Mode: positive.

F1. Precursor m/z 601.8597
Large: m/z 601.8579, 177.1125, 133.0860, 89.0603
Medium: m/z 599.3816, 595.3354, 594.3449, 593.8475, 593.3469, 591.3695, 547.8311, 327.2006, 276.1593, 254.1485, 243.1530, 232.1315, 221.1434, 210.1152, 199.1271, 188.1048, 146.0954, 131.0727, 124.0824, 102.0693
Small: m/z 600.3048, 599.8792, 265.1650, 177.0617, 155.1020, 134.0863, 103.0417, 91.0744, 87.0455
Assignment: Small ions: 146.0954 C10H12N+, 91.0744 C4H11O2+, 89.0603 C4H9O2+. tR 3.6 min.

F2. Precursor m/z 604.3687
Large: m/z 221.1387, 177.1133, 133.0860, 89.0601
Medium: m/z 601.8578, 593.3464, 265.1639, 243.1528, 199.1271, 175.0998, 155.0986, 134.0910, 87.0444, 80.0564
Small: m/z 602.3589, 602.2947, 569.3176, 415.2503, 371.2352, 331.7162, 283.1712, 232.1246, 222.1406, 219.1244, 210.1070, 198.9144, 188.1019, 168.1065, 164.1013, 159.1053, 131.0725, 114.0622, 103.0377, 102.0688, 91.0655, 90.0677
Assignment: Best ion formula, uncertain: C30H54NO11+. A better scan would help confirm this. Estimated probability 0.89. tR 3.6 min.
Assigned peaks: 87.0444 = C4H7O2+; 89.0601 = C4H9O2+; 175.0998 = C11H13NO+•; 177.1133 = C11H15NO+•; 221.1387 = C10H21O5+; 265.1639 = C12H25O6+; 415.2503 = C18H39O10+

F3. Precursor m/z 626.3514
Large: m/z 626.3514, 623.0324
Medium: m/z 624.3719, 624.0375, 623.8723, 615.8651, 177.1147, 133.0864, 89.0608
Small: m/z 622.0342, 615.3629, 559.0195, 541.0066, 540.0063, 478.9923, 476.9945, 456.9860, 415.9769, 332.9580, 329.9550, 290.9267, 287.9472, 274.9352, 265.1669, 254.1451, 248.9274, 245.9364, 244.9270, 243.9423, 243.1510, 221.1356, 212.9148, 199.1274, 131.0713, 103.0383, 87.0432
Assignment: Best ion formula, uncertain: C30H53NNaO11+. Another ion of the same compound would help confirm this. tR 3.7 min.

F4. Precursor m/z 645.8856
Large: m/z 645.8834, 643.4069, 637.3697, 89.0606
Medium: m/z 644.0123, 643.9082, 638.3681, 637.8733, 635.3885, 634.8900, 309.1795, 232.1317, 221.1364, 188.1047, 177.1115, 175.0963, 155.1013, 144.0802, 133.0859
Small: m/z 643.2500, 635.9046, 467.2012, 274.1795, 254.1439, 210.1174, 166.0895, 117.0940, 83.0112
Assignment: Small ions: 144.0802 C10H10N+, 89.0606 C4H9O2+. tR 3.7 min.

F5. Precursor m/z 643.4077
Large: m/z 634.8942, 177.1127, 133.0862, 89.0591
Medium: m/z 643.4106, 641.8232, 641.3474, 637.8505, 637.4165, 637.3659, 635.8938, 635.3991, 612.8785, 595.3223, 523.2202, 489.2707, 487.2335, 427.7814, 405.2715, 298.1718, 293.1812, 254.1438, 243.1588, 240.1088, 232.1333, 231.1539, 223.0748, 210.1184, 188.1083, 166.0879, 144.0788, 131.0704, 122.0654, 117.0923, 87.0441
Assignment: Small ions: 131.0704 C6H11O3+, 89.0591 C4H9O2+, 87.0441 C4H7O2+. tR 3.7 min.

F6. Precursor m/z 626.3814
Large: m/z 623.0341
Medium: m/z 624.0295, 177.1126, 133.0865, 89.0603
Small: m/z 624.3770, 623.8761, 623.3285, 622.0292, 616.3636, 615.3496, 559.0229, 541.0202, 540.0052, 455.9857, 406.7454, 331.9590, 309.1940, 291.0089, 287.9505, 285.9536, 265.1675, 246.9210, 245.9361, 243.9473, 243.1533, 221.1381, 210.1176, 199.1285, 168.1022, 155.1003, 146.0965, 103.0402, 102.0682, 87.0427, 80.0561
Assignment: Small ions: 89.0603 C4H9O2+. tR 3.7 min.

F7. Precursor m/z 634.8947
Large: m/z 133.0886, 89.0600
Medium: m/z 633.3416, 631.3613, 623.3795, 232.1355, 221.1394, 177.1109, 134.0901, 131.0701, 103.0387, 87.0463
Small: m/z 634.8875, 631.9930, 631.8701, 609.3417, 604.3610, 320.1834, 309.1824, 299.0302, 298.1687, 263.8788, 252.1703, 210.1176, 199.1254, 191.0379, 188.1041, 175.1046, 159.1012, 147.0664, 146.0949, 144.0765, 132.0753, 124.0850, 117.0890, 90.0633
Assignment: Small ions: 103.0387 C4H7O3+, 89.0600 C4H9O2+. tR 3.7 min.

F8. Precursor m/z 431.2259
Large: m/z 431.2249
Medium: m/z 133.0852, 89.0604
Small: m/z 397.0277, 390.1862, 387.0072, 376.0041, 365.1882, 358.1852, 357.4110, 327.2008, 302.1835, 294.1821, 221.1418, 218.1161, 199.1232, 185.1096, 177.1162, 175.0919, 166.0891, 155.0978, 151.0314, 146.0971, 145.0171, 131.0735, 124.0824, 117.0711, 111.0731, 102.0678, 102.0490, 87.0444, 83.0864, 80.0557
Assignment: Best ion formula, uncertain: C19H36NaO9+. Another ion of the same compound would help confirm this. tR 3.7 min.

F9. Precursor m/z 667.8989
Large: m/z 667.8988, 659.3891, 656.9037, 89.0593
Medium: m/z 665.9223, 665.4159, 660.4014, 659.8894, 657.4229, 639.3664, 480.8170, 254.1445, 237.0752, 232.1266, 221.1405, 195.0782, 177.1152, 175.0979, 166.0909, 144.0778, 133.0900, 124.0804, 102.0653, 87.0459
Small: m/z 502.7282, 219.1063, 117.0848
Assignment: Small ions: 102.0653 C3H8N3O+, 89.0593 C4H9O2+. tR 3.7 min.

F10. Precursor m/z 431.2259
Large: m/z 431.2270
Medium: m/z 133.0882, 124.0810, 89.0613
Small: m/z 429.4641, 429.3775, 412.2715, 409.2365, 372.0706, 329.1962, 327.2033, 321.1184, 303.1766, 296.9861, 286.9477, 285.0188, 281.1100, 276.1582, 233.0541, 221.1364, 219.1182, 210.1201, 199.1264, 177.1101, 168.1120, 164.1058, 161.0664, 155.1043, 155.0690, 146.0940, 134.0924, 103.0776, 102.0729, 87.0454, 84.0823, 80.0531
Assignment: Best ion formula, uncertain: C19H36NaO9+. Another ion of the same compound would help confirm this. tR 3.7 min.

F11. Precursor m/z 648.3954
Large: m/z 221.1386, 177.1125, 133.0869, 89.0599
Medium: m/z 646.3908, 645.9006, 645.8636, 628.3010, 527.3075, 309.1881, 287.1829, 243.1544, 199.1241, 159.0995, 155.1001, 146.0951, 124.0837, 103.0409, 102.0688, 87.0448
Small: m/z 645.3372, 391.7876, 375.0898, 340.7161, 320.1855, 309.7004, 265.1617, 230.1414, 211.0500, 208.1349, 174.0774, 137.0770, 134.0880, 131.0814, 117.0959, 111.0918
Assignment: Best ion formula, uncertain: C32H58NO12+. A better scan would help confirm this. Estimated probability 0.82. tR 3.7 min.
Assigned peaks: 87.0448 = C4H7O2+; 89.0599 = C4H9O2+; 103.0409 = C7H5N+•; 146.0951 = C10H12N+; 177.1125 = C8H17O4+; 221.1386 = C10H21O5+; 287.1829 = C15H27O5+; 309.1881 = C14H29O7+; 320.1855 = C18H26NO4+

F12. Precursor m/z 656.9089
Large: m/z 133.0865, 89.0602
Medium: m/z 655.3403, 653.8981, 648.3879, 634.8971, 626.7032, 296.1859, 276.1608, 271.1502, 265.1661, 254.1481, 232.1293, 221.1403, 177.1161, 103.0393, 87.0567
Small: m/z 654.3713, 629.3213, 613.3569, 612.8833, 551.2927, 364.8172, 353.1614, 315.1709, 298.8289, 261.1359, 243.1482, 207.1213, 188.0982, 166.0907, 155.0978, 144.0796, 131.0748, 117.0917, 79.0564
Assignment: Small ions: 117.0917 C6H13O2+, 103.0393 C4H7O3+, 89.0602 C4H9O2+. tR 3.7 min.

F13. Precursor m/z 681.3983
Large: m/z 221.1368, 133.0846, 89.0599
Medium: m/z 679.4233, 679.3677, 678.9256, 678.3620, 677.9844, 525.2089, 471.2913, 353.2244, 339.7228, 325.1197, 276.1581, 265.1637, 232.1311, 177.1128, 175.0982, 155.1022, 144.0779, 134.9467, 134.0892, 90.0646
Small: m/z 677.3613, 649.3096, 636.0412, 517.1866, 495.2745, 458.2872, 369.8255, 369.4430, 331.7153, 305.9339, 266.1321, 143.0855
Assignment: Small ions: 143.0855 C11H11+, 89.0599 C4H9O2+. Tentative formulas, best first: C40H57O9+ 0.17. tR 3.7 min.

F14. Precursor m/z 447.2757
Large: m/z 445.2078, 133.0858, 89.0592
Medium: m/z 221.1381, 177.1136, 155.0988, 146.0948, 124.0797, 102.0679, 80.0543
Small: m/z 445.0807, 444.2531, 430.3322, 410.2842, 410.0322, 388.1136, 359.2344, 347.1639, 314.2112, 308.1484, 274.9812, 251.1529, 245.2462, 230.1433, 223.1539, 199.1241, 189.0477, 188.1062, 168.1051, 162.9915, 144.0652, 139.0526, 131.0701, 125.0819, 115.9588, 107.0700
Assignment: Small ions: 144.0652 C6H10NO3+, 107.0700 C4H11O3+, 89.0592 C4H9O2+. tR 3.7 min.

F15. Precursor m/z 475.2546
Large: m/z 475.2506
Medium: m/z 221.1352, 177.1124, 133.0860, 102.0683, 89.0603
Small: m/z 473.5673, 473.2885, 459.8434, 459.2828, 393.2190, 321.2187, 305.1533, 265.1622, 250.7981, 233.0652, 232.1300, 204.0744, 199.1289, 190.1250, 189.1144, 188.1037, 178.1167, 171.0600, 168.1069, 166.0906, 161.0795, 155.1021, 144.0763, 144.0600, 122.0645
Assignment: Small ions: 89.0603 C4H9O2+. tR 3.8 min.

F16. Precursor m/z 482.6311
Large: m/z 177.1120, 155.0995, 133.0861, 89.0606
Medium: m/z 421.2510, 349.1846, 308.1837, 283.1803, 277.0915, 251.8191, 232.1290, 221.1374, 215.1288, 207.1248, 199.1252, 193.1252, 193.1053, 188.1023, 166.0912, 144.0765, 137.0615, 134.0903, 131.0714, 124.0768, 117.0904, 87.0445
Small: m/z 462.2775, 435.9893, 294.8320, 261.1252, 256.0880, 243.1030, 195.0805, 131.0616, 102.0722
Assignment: Small ions: 87.0445 C4H7O2+. tR 3.8 min.

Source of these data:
Organism: Homo sapiens
Mass spectrometer: maXis
Preparation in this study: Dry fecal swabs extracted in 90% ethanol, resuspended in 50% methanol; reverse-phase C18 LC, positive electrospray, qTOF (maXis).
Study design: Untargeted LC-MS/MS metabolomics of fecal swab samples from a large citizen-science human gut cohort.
Material: feces
Clinical group: healthy
Extract: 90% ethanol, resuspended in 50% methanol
Title: AmericanGut3K dataset
